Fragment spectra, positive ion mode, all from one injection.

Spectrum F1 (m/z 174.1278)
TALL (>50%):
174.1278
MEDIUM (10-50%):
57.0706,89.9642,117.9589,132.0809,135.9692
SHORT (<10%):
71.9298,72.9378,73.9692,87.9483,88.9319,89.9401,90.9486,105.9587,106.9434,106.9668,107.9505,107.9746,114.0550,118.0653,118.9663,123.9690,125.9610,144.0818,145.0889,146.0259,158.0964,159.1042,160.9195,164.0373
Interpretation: Ion formula C12H16N+; adduct and structure open. RT = 2.8 min

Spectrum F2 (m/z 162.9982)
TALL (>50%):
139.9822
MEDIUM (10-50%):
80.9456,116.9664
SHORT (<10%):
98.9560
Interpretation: Reads as inorganic or metal-containing ion. RT = 2.8 min

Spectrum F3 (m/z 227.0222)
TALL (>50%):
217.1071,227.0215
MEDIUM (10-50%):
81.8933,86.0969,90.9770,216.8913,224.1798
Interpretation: Reads as inorganic or metal-containing ion. This scan alone may not settle the call. RT = 2.8 min

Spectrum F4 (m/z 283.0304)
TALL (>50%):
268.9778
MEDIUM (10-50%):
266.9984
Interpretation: Reads as inorganic or metal-containing ion. RT = 2.8 min

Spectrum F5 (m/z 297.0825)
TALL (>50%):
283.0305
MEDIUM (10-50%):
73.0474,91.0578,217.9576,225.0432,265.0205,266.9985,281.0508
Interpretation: Probably not a sample metabolite as such: iron adduct ion, FeC10H25O4S+. RT = 2.8 min

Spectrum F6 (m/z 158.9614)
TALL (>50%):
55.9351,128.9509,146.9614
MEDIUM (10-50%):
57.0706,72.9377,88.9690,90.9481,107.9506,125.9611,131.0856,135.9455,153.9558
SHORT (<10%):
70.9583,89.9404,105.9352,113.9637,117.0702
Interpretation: Reads as inorganic or metal-containing ion. RT = 2.8 min

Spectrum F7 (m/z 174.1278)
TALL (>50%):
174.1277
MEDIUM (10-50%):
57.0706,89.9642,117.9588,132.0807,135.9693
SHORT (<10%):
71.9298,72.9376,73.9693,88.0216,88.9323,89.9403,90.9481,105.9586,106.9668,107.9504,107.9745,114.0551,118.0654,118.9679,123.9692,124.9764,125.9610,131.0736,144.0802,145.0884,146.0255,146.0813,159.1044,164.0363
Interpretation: Ion formula C12H16N+; adduct and structure open. RT = 2.9 min

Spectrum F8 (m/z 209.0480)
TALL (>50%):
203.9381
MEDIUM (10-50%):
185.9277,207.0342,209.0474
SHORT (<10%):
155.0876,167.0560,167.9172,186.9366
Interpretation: Reads as inorganic or metal-containing ion. RT = 2.9 min

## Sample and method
Acquired on: Q Exactive HF
Method: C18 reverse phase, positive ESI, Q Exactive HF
Run type: blank
Project: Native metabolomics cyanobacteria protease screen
